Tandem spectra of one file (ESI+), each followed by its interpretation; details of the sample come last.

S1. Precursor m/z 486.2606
145.0287/159(C9H5O2+) 177.0549/999(C10H9O3+) 178.0583/125 248.1287/46(C14H18NO3+) 265.1551/405(C14H21N2O3+) 266.1584/60 291.1346/30 441.2026/46(C24H29N2O6+)
Annotation: Tentative composition C26H36N3O6+. Another ion of the same compound would help confirm this. tR 3.2 min.

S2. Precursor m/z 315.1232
105.0337/136(C7H5O+) 121.0650/368(C8H9O+) 122.0683/49 145.0286/336(C9H5O2+) 146.0318/47 149.0600/937(C9H9O2+) 150.0634/70 177.0549/999(C10H9O3+) 178.0582/174
Annotation: [M+H]+ of C18H18O5; a weak lead is p-Hydroxyphenethyl trans-ferulate, COc1cc(C=CC(=O)OCCc2ccc(O)cc2)ccc1O or something close to it. tR 3.2 min.

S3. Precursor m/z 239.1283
59.0497/501(C3H7O+) 60.0813/135 84.9598/87 89.0599/146(C4H9O2+) 91.0543/104(C7H7+) 91.8908/193 95.0856/83(C7H11+) 97.0650/78(C6H9O+) 101.0599/82(C5H9O2+) 105.0337/999(C7H5O+) 106.0372/80 109.0648/105(C7H9O+) 111.0805/102(C7H11O+) 123.0806/208(C8H11O+) 135.0445/101(C8H7O2+) 137.0964/88(C9H13O+) 146.0600/102 147.0683/91 149.0600/634(C9H9O2+) 163.0756/721(C10H11O2+) 164.0788/110 181.0498/143(C9H9O4+)
Annotation: Tentative composition C13H19O4+. tR 3.2 min.

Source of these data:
Organism or sample type: Mus musculus
MS platform: Q Exactive
Material: feces
Method: C18 positive mode DDA Q Exactive
Project: Maternal Infant Mouse Antibiotics
MassIVE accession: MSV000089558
